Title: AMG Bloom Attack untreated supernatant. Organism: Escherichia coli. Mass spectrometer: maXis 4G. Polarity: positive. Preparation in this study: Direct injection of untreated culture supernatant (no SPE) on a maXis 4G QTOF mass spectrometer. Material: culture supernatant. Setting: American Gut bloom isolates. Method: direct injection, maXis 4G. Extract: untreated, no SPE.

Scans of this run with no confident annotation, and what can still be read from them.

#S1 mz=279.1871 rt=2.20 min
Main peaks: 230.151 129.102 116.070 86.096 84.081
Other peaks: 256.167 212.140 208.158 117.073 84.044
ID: Low-mass fragments fit 86.096 C5H12N+, 84.081 C5H10N+. Commonly read as 86.096 (leucine or isoleucine immonium), 84.081 (lysine or pipecolate immonium), though other structures fit. Formula: undetermined. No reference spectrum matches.

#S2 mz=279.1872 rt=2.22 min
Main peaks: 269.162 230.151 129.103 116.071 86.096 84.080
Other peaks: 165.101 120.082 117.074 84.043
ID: Low-mass fragments fit 120.082 C8H10N+, 86.096 C5H12N+, 84.080 C5H10N+. Commonly read as 86.096 (leucine or isoleucine immonium), 84.080 (lysine or pipecolate immonium), though other structures fit. Formula: undetermined. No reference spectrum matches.

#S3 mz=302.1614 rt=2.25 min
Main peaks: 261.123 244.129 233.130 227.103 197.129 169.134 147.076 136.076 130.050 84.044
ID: Low-mass fragments fit 169.134 C9H17N2O+, 130.050 C5H8NO3+, 84.044 C4H6NO+. Commonly read as 84.044 (glutamate or glutamine fragment), though other structures fit. Formula: undetermined. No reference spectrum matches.

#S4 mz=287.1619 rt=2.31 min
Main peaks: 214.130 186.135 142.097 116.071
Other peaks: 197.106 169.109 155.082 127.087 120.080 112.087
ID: Low-mass fragments fit 120.080 C8H10N+, 116.071 C5H10NO2+, 112.087 C5H10N3+. Formula: undetermined. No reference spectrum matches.

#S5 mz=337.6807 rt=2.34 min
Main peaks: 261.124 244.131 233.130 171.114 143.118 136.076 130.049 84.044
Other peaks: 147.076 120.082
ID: Low-mass fragments fit 130.049 C5H8NO3+, 84.044 C4H6NO+. Commonly read as 84.044 (glutamate or glutamine fragment), though other structures fit. Formula: undetermined. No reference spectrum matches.

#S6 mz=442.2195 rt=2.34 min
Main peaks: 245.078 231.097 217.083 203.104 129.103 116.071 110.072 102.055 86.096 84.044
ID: Low-mass fragments fit 129.103 C6H13N2O+, 116.071 C5H10NO2+, 102.055 C4H8NO2+, 86.096 C5H12N+, 84.044 C4H6NO+. Commonly read as 86.096 (leucine or isoleucine immonium), 84.044 (glutamate or glutamine fragment), though other structures fit. Tentative formulas, best first: C20H32N3O8+ (100% of fragment height). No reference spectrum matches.

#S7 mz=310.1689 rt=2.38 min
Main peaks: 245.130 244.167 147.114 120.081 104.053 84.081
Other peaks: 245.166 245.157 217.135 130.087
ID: Low-mass fragments fit 130.087 C6H12NO2+, 120.081 C8H10N+, 84.081 C5H10N+. Commonly read as 120.081 (phenylalanine immonium), 84.081 (lysine or pipecolate immonium), though other structures fit. Tentative formulas, best first: C13H28NO5S+ (62% of fragment height). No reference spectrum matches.

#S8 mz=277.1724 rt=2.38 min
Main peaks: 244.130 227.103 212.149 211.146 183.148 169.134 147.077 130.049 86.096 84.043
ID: Low-mass fragments fit 86.096 C5H12N+. Commonly read as 86.096 (leucine or isoleucine immonium), though other structures fit. Formula: undetermined. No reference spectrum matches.

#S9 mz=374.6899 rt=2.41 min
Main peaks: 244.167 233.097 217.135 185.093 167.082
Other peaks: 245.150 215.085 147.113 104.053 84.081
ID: Low-mass fragments fit 84.081 C5H10N+. Formula: undetermined. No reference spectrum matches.

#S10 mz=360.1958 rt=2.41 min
Main peaks: 360.195 [C16H30N3O4S+ precursor] 245.130 229.156 [C11H21N2O3+] 217.134 [C13H17N2O+] 104.053 [C4H10NS+]
Other peaks: 230.158 229.102 [C10H17N2O2S+] 201.106 [C9H17N2OS+] 120.081 [C8H10N+] 86.096 [C5H12N+]
ID: Ion C16H30N3O4S+, likely [M+H]+ of C16H29N3O4S; structure open.
Ranked candidates for C16H29N3O4S [M+H]+: Met-Pro-Ile, CCC(C)C(NC(=O)C1CCCN1C(=O)C(N)CCSC)C(=O)O: 0.26 | Met-Pro-Leu, CSCCC(N)C(=O)N1CCCC1C(=O)NC(CC(C)C)C(=O)O: 0.21 | something else: 0.53

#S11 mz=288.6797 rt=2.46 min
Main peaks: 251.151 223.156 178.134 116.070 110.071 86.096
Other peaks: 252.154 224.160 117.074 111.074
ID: Low-mass fragments fit 86.096 C5H12N+. Commonly read as 86.096 (leucine or isoleucine immonium), though other structures fit. Formula: undetermined. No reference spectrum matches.

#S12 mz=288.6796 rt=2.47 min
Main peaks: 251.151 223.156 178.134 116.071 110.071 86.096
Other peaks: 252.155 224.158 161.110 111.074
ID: Low-mass fragments fit 86.096 C5H12N+. Commonly read as 86.096 (leucine or isoleucine immonium), though other structures fit. Formula: undetermined. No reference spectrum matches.

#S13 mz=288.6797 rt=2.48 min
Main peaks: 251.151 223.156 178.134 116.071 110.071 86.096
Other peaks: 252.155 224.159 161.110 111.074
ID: Low-mass fragments fit 86.096 C5H12N+. Commonly read as 86.096 (leucine or isoleucine immonium), though other structures fit. Formula: undetermined. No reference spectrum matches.

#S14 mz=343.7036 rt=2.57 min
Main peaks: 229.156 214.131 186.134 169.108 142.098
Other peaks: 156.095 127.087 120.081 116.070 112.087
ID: Low-mass fragments fit 127.087 C6H11N2O+, 120.081 C8H10N+, 116.070 C5H10NO2+. Formula: undetermined. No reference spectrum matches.

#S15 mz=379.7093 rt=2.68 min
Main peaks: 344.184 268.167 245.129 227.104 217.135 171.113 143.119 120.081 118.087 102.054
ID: Low-mass fragments fit 120.081 C8H10N+, 118.087 C5H12NO2+, 102.054 C4H8NO2+. Commonly read as 120.081 (phenylalanine immonium), though other structures fit. Formula: undetermined. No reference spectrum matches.

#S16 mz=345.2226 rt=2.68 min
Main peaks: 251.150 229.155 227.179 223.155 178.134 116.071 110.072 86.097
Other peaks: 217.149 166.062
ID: Low-mass fragments fit 116.071 C5H10NO2+, 86.097 C5H12N+. Commonly read as 86.097 (leucine or isoleucine immonium), though other structures fit. Formula: undetermined. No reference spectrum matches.

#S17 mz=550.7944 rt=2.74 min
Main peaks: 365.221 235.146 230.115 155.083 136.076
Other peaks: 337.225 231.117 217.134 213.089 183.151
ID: Low-mass fragments fit 136.076 C8H10NO+. Commonly read as 136.076 (tyrosine immonium), though other structures fit. Formula: undetermined. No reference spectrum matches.

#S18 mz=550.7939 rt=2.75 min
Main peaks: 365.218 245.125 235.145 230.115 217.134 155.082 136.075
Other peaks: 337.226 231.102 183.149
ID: Formula: undetermined. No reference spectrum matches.

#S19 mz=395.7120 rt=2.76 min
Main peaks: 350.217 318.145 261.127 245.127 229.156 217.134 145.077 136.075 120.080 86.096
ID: Low-mass fragments fit 120.080 C8H10N+, 86.096 C5H12N+. Commonly read as 120.080 (phenylalanine immonium), 86.096 (leucine or isoleucine immonium), though other structures fit. Formula: undetermined. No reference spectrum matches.

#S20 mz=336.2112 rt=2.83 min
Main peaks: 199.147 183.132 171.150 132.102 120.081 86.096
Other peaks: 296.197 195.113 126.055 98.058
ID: Low-mass fragments fit 171.150 C9H19N2O+, 120.081 C8H10N+, 86.096 C5H12N+. Commonly read as 120.081 (phenylalanine immonium), 86.096 (leucine or isoleucine immonium), though other structures fit. Tentative formulas, best first: C19H31NO2P+ (42% of fragment height). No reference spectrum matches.

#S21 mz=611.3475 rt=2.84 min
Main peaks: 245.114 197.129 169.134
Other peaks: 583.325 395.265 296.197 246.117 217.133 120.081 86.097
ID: Low-mass fragments fit 120.081 C8H10N+, 86.097 C5H12N+. Formula: undetermined. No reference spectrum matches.

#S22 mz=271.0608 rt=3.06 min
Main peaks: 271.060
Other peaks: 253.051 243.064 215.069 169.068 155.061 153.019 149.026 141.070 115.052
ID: Composition C15H11O5+; not identified further.

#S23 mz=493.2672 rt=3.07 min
Main peaks: 376.190 348.192 [C18H26N3O4+] 279.135 [C14H19N2O4+] 223.145 [C12H19N2O2+] 194.118 [C11H16NO2+]
Other peaks: 493.269 [C24H37N4O7+ precursor] 447.259 [C23H35N4O5+ (loss of CH2O2)] 280.138 269.150 [C13H21N2O4+] 195.122
ID: Ion C24H37N4O7+, likely [M+H]+ of C24H36N4O7; structure open.

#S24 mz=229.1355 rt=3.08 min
Main peaks: 229.132 [C14H17N2O+ precursor] 211.106 181.101 149.084 [C9H11NO+•] 148.075 [C9H10NO+ (loss of C5H7N)] 108.044 [C6H6NO+]
Other peaks: 214.064 182.097 [C13H12N+ (loss of CH5NO)] 165.047 91.054 [C7H7+]
ID: Ion C14H17N2O+, likely [M+H]+ of C14H16N2O; structure open. This scan alone may not settle the call.

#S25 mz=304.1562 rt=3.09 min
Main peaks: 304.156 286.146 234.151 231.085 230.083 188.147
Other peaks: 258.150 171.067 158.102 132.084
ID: Composition C17H22NO4+; not identified further. This scan alone may not settle the call.

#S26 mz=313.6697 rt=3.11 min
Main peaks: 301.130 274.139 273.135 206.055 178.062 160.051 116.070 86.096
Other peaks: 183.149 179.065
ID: Low-mass fragments fit 86.096 C5H12N+. Commonly read as 86.096 (leucine or isoleucine immonium), though other structures fit. Formula: undetermined. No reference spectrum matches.

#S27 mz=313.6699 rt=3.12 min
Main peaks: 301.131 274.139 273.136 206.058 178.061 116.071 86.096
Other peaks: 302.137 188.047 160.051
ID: Low-mass fragments fit 86.096 C5H12N+. Commonly read as 86.096 (leucine or isoleucine immonium), though other structures fit. Formula: undetermined. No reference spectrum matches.

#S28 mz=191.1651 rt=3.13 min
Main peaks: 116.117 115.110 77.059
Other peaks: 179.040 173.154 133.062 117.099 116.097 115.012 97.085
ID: Composition C10H23O3+; not identified further. This scan alone may not settle the call.

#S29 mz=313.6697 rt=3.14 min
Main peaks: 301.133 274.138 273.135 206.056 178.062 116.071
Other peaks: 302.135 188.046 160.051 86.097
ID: Low-mass fragments fit 86.097 C5H12N+. Formula: undetermined. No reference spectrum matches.

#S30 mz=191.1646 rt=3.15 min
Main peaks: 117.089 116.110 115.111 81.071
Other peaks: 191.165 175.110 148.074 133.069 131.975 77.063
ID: Composition C10H23O3+; not identified further. This scan alone may not settle the call.

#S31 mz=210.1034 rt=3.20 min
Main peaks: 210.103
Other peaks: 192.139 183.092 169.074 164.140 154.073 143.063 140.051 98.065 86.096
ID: Tentative composition C13H12N3+.

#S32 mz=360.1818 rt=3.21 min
Main peaks: 360.181 300.158 [C18H22NO3+ (loss of C2H4O2)] 296.166 [C19H22NO2+ (loss of CH2O2 + H2O)] 282.150 [C18H20NO2+ (loss of C2H6O3)] 270.147 258.149 [C16H20NO2+] 214.088 182.093 156.081 [C11H10N+] 103.037
ID: Ion C20H26NO5+, likely [M+H]+ of C20H25NO5; structure open.

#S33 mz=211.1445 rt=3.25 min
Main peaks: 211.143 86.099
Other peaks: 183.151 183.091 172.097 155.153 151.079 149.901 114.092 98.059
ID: Ion C11H19N2O2+, likely [M+H]+ of C11H18N2O2; structure open.

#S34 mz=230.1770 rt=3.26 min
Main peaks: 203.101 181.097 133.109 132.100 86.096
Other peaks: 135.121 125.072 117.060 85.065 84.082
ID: Ion C12H24NO3+, likely [M+H]+ of C12H23NO3; structure open. Some main peaks are unassigned, so the spectrum may be mixed.
